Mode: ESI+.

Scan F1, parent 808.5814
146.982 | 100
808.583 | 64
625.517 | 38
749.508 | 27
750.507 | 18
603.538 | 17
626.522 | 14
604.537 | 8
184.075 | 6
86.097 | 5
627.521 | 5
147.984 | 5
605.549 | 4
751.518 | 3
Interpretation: The ion is C44H84NNaO8P+. Estimated probability 0.95. Elutes at 8.2 min.
Peak formulas, by exact mass: 86.097 C5H12N+; 146.982 C2H5NaO4P+; 184.075 C12H10NO+; 749.508 C41H75NaO8P+ loss of C3H9N; 750.507 C40H74NNaO8P+ loss of C4H10; 808.583 C44H84NNaO8P+ (precursor)

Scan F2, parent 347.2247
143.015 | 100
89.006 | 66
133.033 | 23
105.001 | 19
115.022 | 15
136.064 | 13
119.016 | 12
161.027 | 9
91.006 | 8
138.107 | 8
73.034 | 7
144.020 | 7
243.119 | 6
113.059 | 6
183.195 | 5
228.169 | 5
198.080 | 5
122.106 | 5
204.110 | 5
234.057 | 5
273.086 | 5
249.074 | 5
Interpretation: [M+H]+ of C18H34O4S; a weak lead is 3-(3-dodecoxy-3-oxopropyl)sulfanylpropanoic acid, CCCCCCCCCCCCOC(=O)CCSCCC(=O)O or something close to it. Estimated probability 0.57. Elutes at 8.3 min.
Chance of each structure for C18H34O4S [M+H]+: 3-(3-dodecoxy-3-oxopropyl)sulfanylpropanoic acid, CCCCCCCCCCCCOC(=O)CCSCCC(=O)O 57%; not listed 43%
Peak formulas, by exact mass: 89.006 C3H5OS+; 105.001 C3H5O2S+; 113.059 C6H9O2+; 115.022 C5H7OS+; 119.016 C4H7O2S+; 133.033 C5H9O2S+; 143.015 C6H7O2S+; 161.027 C6H9O3S+

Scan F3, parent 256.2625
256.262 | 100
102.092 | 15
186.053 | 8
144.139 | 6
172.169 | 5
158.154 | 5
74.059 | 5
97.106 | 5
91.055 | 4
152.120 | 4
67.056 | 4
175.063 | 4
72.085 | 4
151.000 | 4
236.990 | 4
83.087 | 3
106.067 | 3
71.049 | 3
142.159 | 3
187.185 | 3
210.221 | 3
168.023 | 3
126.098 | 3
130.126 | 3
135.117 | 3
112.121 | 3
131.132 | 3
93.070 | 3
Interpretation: C16H34NO+; most likely C16H33NO as [M+H]+. No structure assigned. Elutes at 8.3 min.

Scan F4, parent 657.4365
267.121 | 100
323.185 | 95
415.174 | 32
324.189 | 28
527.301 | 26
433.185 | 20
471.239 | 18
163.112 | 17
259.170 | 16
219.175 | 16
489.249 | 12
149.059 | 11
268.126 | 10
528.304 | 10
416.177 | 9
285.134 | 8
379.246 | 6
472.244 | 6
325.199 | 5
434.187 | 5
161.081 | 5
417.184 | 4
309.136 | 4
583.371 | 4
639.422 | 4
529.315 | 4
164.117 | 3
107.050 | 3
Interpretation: Tentatively CC(C)(C)c1cc(CCC(=O)OCC(CO)(CO)COC(=O)CCc2cc(C(C)(C)C)c(O)c(C(C)(C)C)c2)cc(C(C)(C)C)c1O (C39H60O8, [M+H]+). Class: Benzene and substituted derivatives. Estimated probability 0.64. Elutes at 8.6 min.
Chance of each structure for C39H60O8 [M+H]+: CC(C)(C)c1cc(CCC(=O)OCC(CO)(CO)COC(=O)CCc2cc(C(C)(C)C)c(O)c(C(C)(C)C)c2)cc(C(C)(C)C)c1O 64%; CC(C)(C)c1cc(CCC(=O)OCC(C)(COC(=O)CCc2cc(C(C)(C)C)c(O)c(C(C)(C)C)c2)C(O)O)cc(C(C)(C)C)c1O 7%; not listed 29%
Peak formulas, by exact mass: 149.059 C9H9O2+; 161.081 C7H13O4+; 163.112 C11H15O+; 219.175 C15H23O+; 259.170 C17H23O2+; 267.121 C14H19O5+; 285.134 C14H21O6+; 323.185 C18H27O5+; 325.199 C18H29O5+; 379.246 C22H35O5+; 415.174 C23H27O7+; 433.185 C23H29O8+; 471.239 C27H35O7+; 489.249 C27H37O8+; 527.301 C31H43O7+

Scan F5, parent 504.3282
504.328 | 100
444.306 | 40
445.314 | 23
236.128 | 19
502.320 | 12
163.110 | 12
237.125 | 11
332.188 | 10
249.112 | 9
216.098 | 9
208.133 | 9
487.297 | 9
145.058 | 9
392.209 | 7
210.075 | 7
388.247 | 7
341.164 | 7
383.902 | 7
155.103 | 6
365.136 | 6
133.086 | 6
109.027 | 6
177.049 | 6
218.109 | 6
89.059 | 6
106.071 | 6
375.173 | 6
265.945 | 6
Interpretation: C27H47NNaO6+; most likely C27H47NO6 as [M+Na]+. No structure assigned. A better scan would help confirm this. Estimated probability 0.87. Elutes at 8.8 min.
Peak formulas, by exact mass: 109.027 C6H5O2+; 155.103 C7H16NaO2+; 163.110 C11H15O+; 208.133 C12H18NO2+; 216.098 C11H15NNaO2+; 236.128 C13H18NO3+; 249.112 C14H17O4+; 388.247 C21H35NNaO4+; 444.306 C25H43NNaO4+ loss of C2H4O2; 504.328 C27H47NNaO6+ (precursor)

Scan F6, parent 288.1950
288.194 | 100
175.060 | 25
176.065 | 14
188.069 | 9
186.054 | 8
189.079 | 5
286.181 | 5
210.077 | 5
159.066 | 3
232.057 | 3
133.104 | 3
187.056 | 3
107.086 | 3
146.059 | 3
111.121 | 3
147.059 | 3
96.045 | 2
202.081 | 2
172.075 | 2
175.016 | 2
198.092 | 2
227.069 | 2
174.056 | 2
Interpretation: The ion is C18H26NO2+. A better scan would help confirm this. Elutes at 8.8 min.

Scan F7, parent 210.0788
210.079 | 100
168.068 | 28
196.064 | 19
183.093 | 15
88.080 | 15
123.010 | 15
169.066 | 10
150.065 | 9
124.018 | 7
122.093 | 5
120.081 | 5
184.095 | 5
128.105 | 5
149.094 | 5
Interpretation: The ion is C7H16NO4S+. A better scan would help confirm this. Elutes at 9.0 min.

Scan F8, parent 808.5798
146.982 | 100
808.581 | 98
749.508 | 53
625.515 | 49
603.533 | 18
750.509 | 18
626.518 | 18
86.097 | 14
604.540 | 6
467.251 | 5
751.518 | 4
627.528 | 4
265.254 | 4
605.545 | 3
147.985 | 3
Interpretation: C44H84NNaO8P+; most likely C44H84NO8P as [M+Na]+. No structure assigned. Estimated probability 0.71. Elutes at 9.1 min.
Peak formulas, by exact mass: 86.097 C5H12N+; 146.982 C2H5NaO4P+; 467.251 C23H41NaO6P+; 749.508 C41H75NaO8P+ loss of C3H9N; 751.518 C41H77NaO8P+ loss of C3H7N; 808.581 C44H84NNaO8P+ (precursor)

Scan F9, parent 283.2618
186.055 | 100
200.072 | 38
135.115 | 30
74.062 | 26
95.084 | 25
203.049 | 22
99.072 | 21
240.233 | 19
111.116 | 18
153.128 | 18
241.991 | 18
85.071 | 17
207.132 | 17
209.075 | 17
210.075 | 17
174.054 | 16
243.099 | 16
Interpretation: C18H35O2+; most likely C18H34O2 as [M+H]+. No structure assigned. Some main peaks are unassigned, so the spectrum may be mixed. Elutes at 9.1 min.

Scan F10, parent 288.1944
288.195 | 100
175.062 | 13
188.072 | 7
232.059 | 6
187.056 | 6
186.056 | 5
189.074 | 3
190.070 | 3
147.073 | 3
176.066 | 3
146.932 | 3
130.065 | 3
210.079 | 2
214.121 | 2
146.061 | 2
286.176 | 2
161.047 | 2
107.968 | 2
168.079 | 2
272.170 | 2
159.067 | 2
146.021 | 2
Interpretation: The ion is C18H26NO2+. Elutes at 9.3 min.

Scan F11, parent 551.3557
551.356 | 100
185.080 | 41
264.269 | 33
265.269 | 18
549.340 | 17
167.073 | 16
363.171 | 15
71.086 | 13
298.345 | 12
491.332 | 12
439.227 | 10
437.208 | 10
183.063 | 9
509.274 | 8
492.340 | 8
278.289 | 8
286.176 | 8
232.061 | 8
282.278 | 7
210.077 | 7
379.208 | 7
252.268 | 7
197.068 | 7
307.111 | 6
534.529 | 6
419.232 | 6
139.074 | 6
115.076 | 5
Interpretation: Best ion formula, uncertain: C31H51O8+. A better scan would help confirm this. Elutes at 9.5 min.

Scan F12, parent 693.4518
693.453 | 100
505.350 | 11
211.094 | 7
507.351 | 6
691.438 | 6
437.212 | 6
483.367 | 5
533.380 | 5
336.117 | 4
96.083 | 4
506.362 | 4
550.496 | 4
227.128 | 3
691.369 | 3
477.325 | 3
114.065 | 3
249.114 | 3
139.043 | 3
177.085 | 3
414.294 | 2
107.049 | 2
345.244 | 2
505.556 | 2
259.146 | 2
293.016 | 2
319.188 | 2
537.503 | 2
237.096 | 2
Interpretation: Best ion formula, uncertain: C37H66NaO10+. Elutes at 9.7 min.
Peak formulas, by exact mass: 107.049 C7H7O+; 211.094 C9H16NaO4+; 227.128 C12H19O4+; 237.096 C9H17O7+; 249.114 C14H17O4+; 345.244 C22H33O3+; 437.212 C21H34NaO8+; 507.351 C26H51O9+; 693.453 C37H66NaO10+ (precursor)

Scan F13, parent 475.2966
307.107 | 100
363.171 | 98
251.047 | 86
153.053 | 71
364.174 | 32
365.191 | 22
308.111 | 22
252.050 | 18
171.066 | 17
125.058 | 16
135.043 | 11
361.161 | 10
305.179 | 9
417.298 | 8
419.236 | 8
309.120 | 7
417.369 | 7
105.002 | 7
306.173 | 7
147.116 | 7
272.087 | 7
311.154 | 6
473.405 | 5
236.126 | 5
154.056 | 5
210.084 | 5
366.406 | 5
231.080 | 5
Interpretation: Tentatively bis(2,4-ditert-butylphenyl) hydrogen phosphate, CC(C)(C)c1ccc(OP(=O)(O)Oc2ccc(C(C)(C)C)cc2C(C)(C)C)c(C(C)(C)C)c1 (C28H43O4P, [M+H]+). Estimated probability 0.63. Elutes at 9.7 min.
Chance of each structure for C28H43O4P [M+H]+: bis(2,4-ditert-butylphenyl) hydrogen phosphate, CC(C)(C)c1ccc(OP(=O)(O)Oc2ccc(C(C)(C)C)cc2C(C)(C)C)c(C(C)(C)C)c1 63%; not listed 37%
Peak formulas, by exact mass: 147.116 C11H15+; 231.080 C17H11O+; 307.107 C16H20O4P+; 363.171 C20H28O4P+; 419.236 C24H36O4P+ loss of C4H8

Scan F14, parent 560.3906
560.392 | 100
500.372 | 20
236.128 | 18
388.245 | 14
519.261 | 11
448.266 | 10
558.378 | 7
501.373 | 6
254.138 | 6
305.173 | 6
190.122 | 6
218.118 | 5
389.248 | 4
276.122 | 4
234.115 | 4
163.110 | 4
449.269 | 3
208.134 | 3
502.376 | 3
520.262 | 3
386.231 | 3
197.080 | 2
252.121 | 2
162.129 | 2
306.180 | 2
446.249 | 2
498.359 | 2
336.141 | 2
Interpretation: C31H55NNaO6+; most likely C31H55NO6 as [M+Na]+. No structure assigned. A better scan would help confirm this. Estimated probability 0.78. Elutes at 9.8 min.
Peak formulas, by exact mass: 163.110 C9H16NaO+; 190.122 C12H16NO+; 197.080 C10H13O4+; 208.134 C12H18NO2+; 218.118 C13H16NO2+; 236.128 C13H18NO3+; 254.138 C13H20NO4+; 276.122 C15H18NO4+; 336.141 C15H23NNaO6+; 386.231 C21H33NNaO4+; 388.245 C21H35NNaO4+; 446.249 C23H37NNaO6+; 448.266 C23H39NNaO6+; 560.392 C31H55NNaO6+ (precursor)

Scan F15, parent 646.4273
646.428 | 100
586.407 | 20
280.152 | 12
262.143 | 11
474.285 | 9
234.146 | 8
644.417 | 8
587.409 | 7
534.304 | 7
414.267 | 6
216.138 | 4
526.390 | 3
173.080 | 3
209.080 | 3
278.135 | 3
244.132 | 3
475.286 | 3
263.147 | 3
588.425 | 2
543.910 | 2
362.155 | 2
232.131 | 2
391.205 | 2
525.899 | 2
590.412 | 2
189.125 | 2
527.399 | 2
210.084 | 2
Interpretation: Best ion formula, uncertain: C35H61NNaO8+. Estimated probability 0.69. Elutes at 9.8 min.
Peak formulas, by exact mass: 173.080 C8H13O4+; 189.125 C11H18NaO+; 209.080 C11H13O4+; 216.138 C14H18NO+; 262.143 C15H20NO3+; 278.135 C13H21NNaO4+; 362.155 C17H25NNaO6+; 474.285 C25H41NNaO6+; 526.390 C33H52NO4+; 534.304 C27H45NNaO8+; 586.407 C33H57NNaO6+ loss of C2H4O2; 646.428 C35H61NNaO8+ (precursor)

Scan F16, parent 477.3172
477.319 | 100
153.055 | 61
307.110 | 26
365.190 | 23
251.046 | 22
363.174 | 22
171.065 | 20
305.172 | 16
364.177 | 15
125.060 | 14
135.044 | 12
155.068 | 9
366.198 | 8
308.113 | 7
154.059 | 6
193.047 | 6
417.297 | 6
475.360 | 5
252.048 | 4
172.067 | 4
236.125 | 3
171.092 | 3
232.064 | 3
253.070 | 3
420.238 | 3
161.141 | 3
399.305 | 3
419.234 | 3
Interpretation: C26H46NaO6+; most likely C26H46O6 as [M+Na]+. No structure assigned. A better scan would help confirm this. Estimated probability 0.84. Elutes at 9.8 min.
Peak formulas, by exact mass: 125.060 C7H9O2+; 135.044 C8H7O2+; 153.055 C8H9O3+; 155.068 C6H12NaO3+; 171.065 C8H11O4+; 193.047 C8H10NaO4+; 305.172 C16H26NaO4+; 365.190 C18H30NaO6+; 417.297 C24H42NaO4+ loss of C2H4O2; 477.319 C26H46NaO6+ (precursor)

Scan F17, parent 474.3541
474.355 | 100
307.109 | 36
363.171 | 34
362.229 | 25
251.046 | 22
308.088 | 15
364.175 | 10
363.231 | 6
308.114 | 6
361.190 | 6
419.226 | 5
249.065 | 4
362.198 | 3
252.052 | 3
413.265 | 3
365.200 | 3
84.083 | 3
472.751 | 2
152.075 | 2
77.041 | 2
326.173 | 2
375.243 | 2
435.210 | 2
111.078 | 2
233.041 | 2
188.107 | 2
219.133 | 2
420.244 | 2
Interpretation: Best ion formula, uncertain: C29H48NO4+. A better scan would help confirm this. Elutes at 9.8 min.

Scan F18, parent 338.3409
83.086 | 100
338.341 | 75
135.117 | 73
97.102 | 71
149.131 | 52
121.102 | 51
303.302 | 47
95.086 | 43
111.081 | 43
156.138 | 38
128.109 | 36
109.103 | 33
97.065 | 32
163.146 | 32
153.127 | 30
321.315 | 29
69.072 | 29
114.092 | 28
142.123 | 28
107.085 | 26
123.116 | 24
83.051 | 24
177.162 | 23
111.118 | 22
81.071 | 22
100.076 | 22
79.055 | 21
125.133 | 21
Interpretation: C22H44NO+; most likely C22H43NO as [M+H]+. No structure assigned. Class: Fatty Acyls. Estimated probability 0.96. Elutes at 9.9 min.
Peak formulas, by exact mass: 79.055 C6H7+; 81.071 C6H9+; 83.086 C6H11+; 95.086 C7H11+; 97.065 C6H9O+; 97.102 C7H13+; 100.076 C5H10NO+; 107.085 C8H11+; 111.081 C7H11O+; 114.092 C6H12NO+; 121.102 C9H13+; 123.116 C9H15+; 125.133 C9H17+; 135.117 C10H15+; 142.123 C8H16NO+; 153.127 C10H17O+; 156.138 C9H18NO+; 177.162 C13H21+; 303.302 C22H39+ loss of H2O + NH3; 321.315 C22H41O+ loss of NH3; 338.341 C22H44NO+ (precursor)

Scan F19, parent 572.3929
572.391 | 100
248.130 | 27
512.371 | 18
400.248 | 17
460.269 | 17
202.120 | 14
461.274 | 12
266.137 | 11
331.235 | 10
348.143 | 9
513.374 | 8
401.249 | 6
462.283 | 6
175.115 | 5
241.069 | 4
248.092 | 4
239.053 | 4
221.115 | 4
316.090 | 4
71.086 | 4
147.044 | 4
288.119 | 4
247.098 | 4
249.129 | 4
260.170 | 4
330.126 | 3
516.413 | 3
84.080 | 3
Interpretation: Precursor loses C2H4O2 to 512.371. Small ions: 84.080 C5H10N+, 71.086 C5H11+. Elutes at 9.9 min.

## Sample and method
Source: Pseudomonas aeruginosa
Mass spectrometer: impact
Preparation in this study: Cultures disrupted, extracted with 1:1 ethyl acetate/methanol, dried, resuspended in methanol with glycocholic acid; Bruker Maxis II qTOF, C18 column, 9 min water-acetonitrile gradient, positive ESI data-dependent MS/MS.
Sample metadata: porcine gastric mucin % w/v: 0.5; strain: PAO1; setting: static 24-well plate, 37 C; time: 72 h; medium: SCFM3 artificial sputum medium
Title: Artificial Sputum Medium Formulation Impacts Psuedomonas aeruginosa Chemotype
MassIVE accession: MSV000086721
